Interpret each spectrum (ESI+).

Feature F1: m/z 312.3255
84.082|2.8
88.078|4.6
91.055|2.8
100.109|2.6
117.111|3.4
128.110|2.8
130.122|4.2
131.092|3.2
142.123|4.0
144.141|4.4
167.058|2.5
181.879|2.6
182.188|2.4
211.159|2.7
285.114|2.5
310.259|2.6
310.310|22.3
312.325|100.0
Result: Ion formula probably C20H42NO+. Elutes at 8.9 min.

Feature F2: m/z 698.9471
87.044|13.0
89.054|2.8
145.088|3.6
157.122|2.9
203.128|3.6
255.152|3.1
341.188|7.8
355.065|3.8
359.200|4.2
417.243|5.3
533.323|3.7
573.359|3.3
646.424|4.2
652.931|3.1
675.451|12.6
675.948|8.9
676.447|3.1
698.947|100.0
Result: Likely siloxane background ion. This scan alone may not settle the call. Elutes at 9.1 min.

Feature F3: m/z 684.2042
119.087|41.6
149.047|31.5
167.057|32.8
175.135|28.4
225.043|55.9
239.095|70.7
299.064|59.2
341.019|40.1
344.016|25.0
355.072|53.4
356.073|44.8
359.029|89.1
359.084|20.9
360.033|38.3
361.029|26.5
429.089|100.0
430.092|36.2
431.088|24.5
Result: Likely siloxane background ion. This scan alone may not settle the call. Elutes at 9.7 min.

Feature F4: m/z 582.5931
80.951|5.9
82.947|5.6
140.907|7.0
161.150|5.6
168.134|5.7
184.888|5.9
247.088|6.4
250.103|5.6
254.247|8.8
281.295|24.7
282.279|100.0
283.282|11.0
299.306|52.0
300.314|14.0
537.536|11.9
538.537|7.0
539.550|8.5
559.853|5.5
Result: Tentatively N-[2-(hexadecanoylamino)ethyl]octadecanamide, CCCCCCCCCCCCCCCCCC(=O)NCCNC(=O)CCCCCCCCCCCCCCC or a related isomer (C36H72N2O2, [M+NH4]+). This scan alone may not settle the call. Elutes at 9.9 min.
Peaks:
  254.247: C16H32NO+
  281.295: C18H37N2+
  282.279: C18H36NO+
  299.306: C18H39N2O+
  537.536: C34H69N2O2+
  538.537: C33H68N3O2+
  539.550: C34H71N2O2+
Structure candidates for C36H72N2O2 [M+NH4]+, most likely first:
  N-[2-(hexadecanoylamino)ethyl]octadecanamide, CCCCCCCCCCCCCCCCCC(=O)NCCNC(=O)CCCCCCCCCCCCCCC, p=0.67
  other, p=0.33

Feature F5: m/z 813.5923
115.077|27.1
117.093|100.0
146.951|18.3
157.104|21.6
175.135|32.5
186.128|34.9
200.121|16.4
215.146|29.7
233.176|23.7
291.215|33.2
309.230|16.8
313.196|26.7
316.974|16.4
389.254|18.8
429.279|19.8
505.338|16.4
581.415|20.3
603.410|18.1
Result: Ion formula probably C42H85O14+. Elutes at 9.4 min.
Peaks:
  115.077: C6H11O2+
  117.093: C6H13O2+
  175.135: C9H19O3+
  215.146: C15H19O+
  233.176: C12H25O4+
  309.230: C15H33O6+
  313.196: C24H25+
  389.254: C20H37O7+
  429.279: C30H37O2+

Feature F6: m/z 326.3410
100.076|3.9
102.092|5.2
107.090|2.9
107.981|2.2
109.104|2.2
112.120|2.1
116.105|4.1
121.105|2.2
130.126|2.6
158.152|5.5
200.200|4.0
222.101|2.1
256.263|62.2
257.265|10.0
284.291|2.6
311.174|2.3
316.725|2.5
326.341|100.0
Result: Tentatively amylamine-C16:0, CCCCCCCCCCCCCCCC(=O)NCCCCC or a related isomer (C21H43NO, [M+H]+). Likely class: Fatty Acyls. Elutes at 8.9 min.
Peaks:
  100.076: C5H10NO+
  102.092: C5H12NO+
  200.200: C12H26NO+
  256.263: C16H34NO+
  326.341: precursor
Structure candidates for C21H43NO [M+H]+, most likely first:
  amylamine-C16:0, CCCCCCCCCCCCCCCC(=O)NCCCCC, p=0.21
  other, p=0.79

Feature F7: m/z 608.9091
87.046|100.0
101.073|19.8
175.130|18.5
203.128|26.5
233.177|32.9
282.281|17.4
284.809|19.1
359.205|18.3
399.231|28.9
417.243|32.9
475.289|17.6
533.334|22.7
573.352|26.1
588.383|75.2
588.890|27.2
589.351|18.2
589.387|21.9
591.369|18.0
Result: Losses from the precursor: C12H20O10 to 284.809. Fragments with one fitting formula: 101.073 C4H9N2O+, 87.046 C4H7O2+. Elutes at 8.8 min.

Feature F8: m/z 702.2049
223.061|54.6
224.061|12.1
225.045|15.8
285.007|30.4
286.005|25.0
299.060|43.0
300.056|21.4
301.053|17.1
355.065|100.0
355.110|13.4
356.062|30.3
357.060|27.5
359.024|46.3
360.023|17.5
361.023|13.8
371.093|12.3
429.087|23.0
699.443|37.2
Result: Likely siloxane background ion. This scan alone may not settle the call. Elutes at 9.2 min.

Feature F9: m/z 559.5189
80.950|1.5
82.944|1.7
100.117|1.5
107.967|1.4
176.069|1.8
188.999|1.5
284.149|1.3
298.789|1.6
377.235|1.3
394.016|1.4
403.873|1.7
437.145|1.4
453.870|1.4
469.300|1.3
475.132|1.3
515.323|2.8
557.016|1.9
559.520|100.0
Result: Ion formula C34H68N2NaO2+; adduct and structure open. Another ion of the same compound would help confirm this. Elutes at 9.8 min.

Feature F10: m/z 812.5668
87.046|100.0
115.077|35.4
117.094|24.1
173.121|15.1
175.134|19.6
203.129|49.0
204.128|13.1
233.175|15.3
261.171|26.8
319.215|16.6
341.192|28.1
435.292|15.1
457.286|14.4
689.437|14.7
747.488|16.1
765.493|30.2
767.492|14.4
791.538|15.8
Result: Fragments with one fitting formula: 115.077 C6H11O2+, 87.046 C4H7O2+. Elutes at 9.5 min.

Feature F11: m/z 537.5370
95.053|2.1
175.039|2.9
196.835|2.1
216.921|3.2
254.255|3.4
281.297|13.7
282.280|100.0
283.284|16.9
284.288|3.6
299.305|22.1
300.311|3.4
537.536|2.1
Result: Ranked ion formulas (unconfirmed): C34H69N2O2+, score 0.31. Elutes at 9.8 min.

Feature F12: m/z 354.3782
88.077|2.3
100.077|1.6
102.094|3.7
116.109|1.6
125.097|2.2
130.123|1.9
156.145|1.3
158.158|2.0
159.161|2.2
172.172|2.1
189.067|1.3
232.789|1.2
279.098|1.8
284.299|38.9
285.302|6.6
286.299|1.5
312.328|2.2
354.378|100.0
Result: Fragments with one fitting formula: 88.077 C4H10NO+. Elutes at 9.3 min.

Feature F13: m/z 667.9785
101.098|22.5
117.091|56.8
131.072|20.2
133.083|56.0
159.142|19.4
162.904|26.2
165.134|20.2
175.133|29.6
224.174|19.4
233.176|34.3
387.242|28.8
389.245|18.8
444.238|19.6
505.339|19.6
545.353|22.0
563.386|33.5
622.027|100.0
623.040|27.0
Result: Fragments with one fitting formula: 101.098 C6H13O+. Elutes at 8.8 min.

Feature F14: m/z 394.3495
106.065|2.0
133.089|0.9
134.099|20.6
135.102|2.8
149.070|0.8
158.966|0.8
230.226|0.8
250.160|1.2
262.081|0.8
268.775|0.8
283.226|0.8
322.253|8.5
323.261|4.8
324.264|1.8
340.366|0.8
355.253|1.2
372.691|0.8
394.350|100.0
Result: C28H44N+; most likely C28H43N as [M+H]+. No structure assigned. This scan alone may not settle the call. Elutes at 9.4 min.
Peaks:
  106.065: C7H8N+
  134.099: C9H12N+
  322.253: C23H32N+
  394.350: precursor
Structure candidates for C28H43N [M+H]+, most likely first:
  DODPA, CC(C)(C)CC(C)(C)c1ccc(Nc2ccc(C(C)(C)CC(C)(C)C)cc2)cc1, p=0.30
  CCC(C)CC(C)(C)c1ccc(Nc2ccc(C(C)(C)CC(C)(C)C)cc2)cc1, p=0.05
  other, p=0.65

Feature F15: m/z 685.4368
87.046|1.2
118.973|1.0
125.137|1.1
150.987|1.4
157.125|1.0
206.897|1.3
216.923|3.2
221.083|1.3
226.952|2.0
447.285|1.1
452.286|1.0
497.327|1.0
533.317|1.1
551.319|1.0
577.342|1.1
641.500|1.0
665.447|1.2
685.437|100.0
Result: Ion formula C42H63NaO4P+; adduct and structure open. Another ion of the same compound would help confirm this. Elutes at 9.9 min.

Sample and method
MS platform: maxis
Preparation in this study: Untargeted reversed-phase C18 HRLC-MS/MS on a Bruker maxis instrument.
Medium: RPMI
Run type: medium control
Dataset: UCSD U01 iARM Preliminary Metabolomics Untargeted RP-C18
Keywords: UCSD U01
